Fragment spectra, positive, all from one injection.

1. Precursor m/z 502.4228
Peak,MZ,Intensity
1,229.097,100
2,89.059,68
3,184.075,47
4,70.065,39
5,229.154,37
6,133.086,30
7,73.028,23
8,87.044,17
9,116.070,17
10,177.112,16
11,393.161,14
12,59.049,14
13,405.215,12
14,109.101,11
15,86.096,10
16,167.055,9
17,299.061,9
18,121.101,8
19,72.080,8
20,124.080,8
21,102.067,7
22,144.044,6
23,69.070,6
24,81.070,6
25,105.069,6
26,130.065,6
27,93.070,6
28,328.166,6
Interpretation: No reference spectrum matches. No confident formula. Low-mass fragments fit 167.055 C6H7N4O2+, 133.086 C6H13O3+, 130.065 C9H8N+, 121.101 C9H13+, 116.070 C5H10NO2+, 109.101 C8H13+, 105.069 C8H9+, 93.070 C7H9+, 89.059 C4H9O2+, 87.044 C4H7O2+, 86.096 C5H12N+, 81.070 C6H9+, 73.028 C3H5O2+, 72.080 C4H10N+, 70.065 C4H8N+, 69.070 C5H9+, 59.049 C3H7O+. Observed at 11.1 min.

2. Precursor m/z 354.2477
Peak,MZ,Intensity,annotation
1,87.044,100,C4H7O2+
2,206.117,90,
3,59.049,62,C3H7O+
4,207.121,29,
5,117.091,22,C6H13O2+
6,144.044,20,
7,160.112,12,C11H14N+
8,73.028,12,C3H5O2+
9,101.059,8,C5H9O2+
10,70.065,7,
11,208.045,7,
12,308.899,6,
13,120.080,5,
14,86.096,5,
15,271.837,5,
16,89.059,4,C4H9O2+
17,161.115,4,
18,175.132,4,
19,285.009,4,
20,91.057,4,
21,57.033,3,
22,133.086,3,
23,115.075,3,
24,99.080,3,
25,309.226,3,
26,57.070,3,
27,88.047,2,
28,73.047,2,
Interpretation: Ion C16H36NO7+, likely [M+NH4]+ of C16H32O7; structure open. (p = 0.75). Observed at 11.1 min.

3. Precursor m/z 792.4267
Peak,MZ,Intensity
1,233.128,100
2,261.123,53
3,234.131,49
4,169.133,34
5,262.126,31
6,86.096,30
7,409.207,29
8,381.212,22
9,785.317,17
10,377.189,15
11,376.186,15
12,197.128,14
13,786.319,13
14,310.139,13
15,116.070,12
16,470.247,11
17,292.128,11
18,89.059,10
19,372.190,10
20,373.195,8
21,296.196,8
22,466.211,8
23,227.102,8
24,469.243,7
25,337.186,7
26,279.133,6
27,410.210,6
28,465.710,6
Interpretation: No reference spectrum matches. No confident formula. Low-mass fragments fit 169.133 C9H17N2O+, 116.070 C5H10NO2+, 89.059 C4H9O2+, 86.096 C5H12N+. Observed at 11.1 min.

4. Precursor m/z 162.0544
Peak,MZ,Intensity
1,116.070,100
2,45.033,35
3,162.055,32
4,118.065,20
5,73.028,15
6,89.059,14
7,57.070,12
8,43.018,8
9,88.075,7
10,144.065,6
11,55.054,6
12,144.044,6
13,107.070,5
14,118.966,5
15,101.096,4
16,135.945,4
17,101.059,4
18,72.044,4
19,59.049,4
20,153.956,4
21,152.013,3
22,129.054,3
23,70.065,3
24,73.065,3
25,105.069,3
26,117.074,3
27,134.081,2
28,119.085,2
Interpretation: Ion C9H8NO2+, likely [M+H]+ of C9H7NO2; structure open. Much of the strong signal is not assigned to this ion. Observed at 11.1 min.

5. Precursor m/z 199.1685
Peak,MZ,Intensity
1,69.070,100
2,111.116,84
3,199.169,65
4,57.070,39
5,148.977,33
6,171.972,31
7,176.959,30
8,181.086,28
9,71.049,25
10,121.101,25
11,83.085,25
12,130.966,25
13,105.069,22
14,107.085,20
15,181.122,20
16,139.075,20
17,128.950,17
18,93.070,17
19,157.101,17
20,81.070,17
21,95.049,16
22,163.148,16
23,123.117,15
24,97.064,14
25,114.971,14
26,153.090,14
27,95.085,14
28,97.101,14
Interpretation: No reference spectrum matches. No confident formula. Mass differences fit 2 H2O to 163.148. Low-mass fragments fit 123.117 C9H15+, 111.116 C8H15+, 97.101 C7H13+, 97.064 C6H9O+, 95.085 C7H11+, 83.085 C6H11+, 81.070 C6H9+, 71.049 C4H7O+, 69.070 C5H9+, 57.070 C4H9+. Observed at 11.1 min.

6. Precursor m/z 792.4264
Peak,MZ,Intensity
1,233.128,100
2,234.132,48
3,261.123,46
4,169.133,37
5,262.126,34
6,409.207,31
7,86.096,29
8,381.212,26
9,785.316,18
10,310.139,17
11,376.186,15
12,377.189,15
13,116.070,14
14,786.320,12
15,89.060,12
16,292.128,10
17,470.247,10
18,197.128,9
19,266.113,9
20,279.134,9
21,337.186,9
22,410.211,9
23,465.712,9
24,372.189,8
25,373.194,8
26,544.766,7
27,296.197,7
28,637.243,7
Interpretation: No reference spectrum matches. No confident formula. Low-mass fragments fit 169.133 C9H17N2O+, 116.070 C5H10NO2+, 89.060 C4H9O2+, 86.096 C5H12N+. Observed at 11.1 min.

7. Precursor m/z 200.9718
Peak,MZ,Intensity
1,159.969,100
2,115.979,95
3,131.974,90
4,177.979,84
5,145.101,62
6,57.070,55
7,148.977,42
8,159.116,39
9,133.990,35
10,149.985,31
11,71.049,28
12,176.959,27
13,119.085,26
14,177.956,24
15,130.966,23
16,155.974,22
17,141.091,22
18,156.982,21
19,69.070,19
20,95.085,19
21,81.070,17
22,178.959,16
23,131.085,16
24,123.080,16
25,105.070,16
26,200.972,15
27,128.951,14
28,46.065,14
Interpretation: Reads as inorganic or metal-containing ion. (p = 0.80). Observed at 11.1 min.

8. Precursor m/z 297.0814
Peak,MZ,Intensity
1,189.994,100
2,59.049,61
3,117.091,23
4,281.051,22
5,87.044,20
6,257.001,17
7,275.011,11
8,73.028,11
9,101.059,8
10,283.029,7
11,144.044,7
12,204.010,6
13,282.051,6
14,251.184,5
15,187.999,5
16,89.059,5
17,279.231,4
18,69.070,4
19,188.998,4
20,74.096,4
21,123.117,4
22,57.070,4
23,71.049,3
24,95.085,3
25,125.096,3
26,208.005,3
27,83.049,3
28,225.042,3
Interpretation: Reads as metal adduct ion. (p = 0.72). Observed at 11.1 min.

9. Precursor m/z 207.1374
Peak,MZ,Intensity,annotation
1,73.065,100,C4H9O+
2,59.049,21,C3H7O+
3,130.966,15,
4,131.950,7,
5,57.033,5,C3H5O+
6,207.137,5,C13H19O2+ (precursor)
7,131.106,3,
8,149.961,3,
9,74.068,2,
10,118.966,2,
11,148.977,2,
12,162.956,2,
13,132.945,2,
14,179.971,1,
15,89.940,1,
16,189.127,1,
17,73.028,1,
18,149.096,1,
19,117.091,1,
20,160.112,1,
Interpretation: Best ion formula, uncertain: C13H19O2+. (p = 0.84). Observed at 11.1 min.

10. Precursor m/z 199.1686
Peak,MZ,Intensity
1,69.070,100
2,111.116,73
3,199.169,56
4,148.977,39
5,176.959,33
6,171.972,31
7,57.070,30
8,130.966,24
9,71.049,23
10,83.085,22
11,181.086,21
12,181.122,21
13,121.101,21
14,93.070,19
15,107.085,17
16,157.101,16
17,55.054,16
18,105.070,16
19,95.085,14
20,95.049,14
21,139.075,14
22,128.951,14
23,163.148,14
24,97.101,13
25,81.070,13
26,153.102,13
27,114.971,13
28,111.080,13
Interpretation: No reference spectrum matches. No confident formula. Mass differences fit 2 H2O to 163.148. Low-mass fragments fit 111.116 C8H15+, 111.080 C7H11O+, 97.101 C7H13+, 95.085 C7H11+, 83.085 C6H11+, 81.070 C6H9+, 71.049 C4H7O+, 69.070 C5H9+, 57.070 C4H9+, 55.054 C4H7+. Observed at 11.1 min.

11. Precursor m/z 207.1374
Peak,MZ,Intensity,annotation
1,73.065,100,C4H9O+
2,59.049,21,C3H7O+
3,130.966,18,
4,131.950,8,
5,207.137,5,C13H19O2+ (precursor)
6,57.033,5,C3H5O+
7,131.106,4,
8,74.068,3,
9,118.966,2,
10,149.960,2,
11,162.956,2,
12,132.945,2,
13,179.971,2,
14,148.976,2,
15,73.028,1,
16,189.127,1,
17,89.939,1,
18,149.096,1,
19,160.111,1,
Interpretation: Best ion formula, uncertain: C13H19O2+. (p = 0.84). Observed at 11.1 min.

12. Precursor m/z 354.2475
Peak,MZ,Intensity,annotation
1,206.117,100,
2,87.044,97,C4H7O2+
3,59.049,58,C3H7O+
4,207.120,35,
5,117.091,21,C6H13O2+
6,144.044,20,
7,160.112,11,C11H14N+
8,73.028,9,C3H5O2+
9,101.059,8,C5H9O2+
10,89.059,6,C4H9O2+
11,175.133,6,C9H19O3+
12,70.065,6,
13,120.080,5,
14,271.836,5,
15,208.046,4,
16,99.080,4,
17,143.106,4,
18,308.900,3,
19,309.226,3,
20,88.047,3,
21,57.033,3,
22,72.081,3,
23,161.115,3,
24,91.057,3,
25,285.010,3,
26,84.044,2,
27,86.096,2,
28,115.075,2,
Interpretation: Ion C16H36NO7+, likely [M+NH4]+ of C16H32O7; structure open. (p = 0.75). Observed at 11.1 min.

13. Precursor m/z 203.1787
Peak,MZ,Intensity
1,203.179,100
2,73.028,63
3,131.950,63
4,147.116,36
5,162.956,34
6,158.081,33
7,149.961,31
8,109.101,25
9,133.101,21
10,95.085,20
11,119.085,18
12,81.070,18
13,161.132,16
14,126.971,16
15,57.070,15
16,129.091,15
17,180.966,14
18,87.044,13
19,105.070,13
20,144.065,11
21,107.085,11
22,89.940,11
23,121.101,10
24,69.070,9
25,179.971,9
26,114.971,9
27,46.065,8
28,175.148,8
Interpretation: Composition C15H23+; not identified further. Observed at 11.1 min.

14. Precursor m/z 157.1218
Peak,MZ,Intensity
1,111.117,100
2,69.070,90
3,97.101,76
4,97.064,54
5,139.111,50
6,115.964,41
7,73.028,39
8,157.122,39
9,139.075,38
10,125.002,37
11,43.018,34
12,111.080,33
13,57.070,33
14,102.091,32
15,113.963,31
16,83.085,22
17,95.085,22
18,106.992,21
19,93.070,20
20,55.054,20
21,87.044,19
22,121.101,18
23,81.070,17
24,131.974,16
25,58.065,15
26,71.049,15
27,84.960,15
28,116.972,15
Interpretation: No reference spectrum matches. No confident formula. Mass differences fit H2O to 139.111, CH2O2 to 111.117, C2H6O to 111.080, C2H4O2 to 97.101. Low-mass fragments fit 139.111 C9H15O+, 111.117 C8H15+, 111.080 C7H11O+, 102.091 C5H12NO+, 97.101 C7H13+, 97.064 C6H9O+, 95.085 C7H11+, 87.044 C4H7O2+, 83.085 C6H11+, 81.070 C6H9+, 73.028 C3H5O2+, 71.049 C4H7O+, 69.070 C5H9+, 57.070 C4H9+, 55.054 C4H7+, 43.018 C2H3O+. Observed at 11.1 min.

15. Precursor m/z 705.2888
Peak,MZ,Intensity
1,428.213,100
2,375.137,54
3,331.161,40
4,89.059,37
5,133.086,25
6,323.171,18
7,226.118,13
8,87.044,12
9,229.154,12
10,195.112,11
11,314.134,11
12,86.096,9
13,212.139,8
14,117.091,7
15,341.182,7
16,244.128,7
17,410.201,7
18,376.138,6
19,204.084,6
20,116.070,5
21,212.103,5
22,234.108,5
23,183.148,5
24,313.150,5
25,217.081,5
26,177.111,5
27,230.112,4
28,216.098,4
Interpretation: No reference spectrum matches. No confident formula. Low-mass fragments fit 133.086 C6H13O3+, 117.091 C6H13O2+, 116.070 C5H10NO2+, 89.059 C4H9O2+, 87.044 C4H7O2+, 86.096 C5H12N+. Observed at 11.1 min.

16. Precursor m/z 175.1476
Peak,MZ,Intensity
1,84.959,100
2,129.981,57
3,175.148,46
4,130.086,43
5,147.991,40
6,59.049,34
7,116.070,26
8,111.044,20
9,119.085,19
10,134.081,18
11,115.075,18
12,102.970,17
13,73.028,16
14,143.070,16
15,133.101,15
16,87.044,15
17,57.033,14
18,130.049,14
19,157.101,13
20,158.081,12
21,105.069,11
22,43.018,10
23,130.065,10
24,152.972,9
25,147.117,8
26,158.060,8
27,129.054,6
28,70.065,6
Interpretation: Composition C13H19+; not identified further. Another ion of the same compound would help confirm this. Much of the strong signal is not assigned to this ion. Observed at 11.1 min.

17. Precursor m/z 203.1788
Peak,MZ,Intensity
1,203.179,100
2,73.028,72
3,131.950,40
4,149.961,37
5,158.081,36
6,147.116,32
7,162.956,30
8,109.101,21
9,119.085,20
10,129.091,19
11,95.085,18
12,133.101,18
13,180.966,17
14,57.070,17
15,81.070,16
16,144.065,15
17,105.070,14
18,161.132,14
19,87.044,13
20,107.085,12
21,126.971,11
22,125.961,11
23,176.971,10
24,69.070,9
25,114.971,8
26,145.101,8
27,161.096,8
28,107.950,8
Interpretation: Composition C15H23+; not identified further. Observed at 11.1 min.

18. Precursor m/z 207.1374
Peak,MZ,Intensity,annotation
1,73.065,100,C4H9O+
2,59.049,21,C3H7O+
3,130.966,18,
4,131.950,8,
5,57.033,5,C3H5O+
6,207.137,5,C13H19O2+ (precursor)
7,131.106,4,
8,74.068,2,
9,149.961,2,
10,118.966,2,
11,162.956,2,
12,179.971,2,
13,148.977,1,
14,132.945,1,
15,73.028,1,
16,189.127,1,
17,89.940,1,
18,117.091,1,
Interpretation: Best ion formula, uncertain: C13H19O2+. (p = 0.84). Observed at 11.1 min.

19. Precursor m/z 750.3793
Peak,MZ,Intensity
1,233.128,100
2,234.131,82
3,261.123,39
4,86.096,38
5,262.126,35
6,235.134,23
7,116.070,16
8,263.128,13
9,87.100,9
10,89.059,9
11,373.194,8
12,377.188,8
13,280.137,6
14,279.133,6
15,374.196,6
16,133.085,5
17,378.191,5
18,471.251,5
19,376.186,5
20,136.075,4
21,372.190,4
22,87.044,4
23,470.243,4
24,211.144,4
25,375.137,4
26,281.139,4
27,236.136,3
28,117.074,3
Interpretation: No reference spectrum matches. No confident formula. Low-mass fragments fit 133.085 C6H13O3+, 116.070 C5H10NO2+, 89.059 C4H9O2+, 86.096 C5H12N+. Observed at 11.1 min.

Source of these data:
Species: Archangium primigenium
MS platform: Orbitrap Fusion
Method: Orbitrap Fusion
Project: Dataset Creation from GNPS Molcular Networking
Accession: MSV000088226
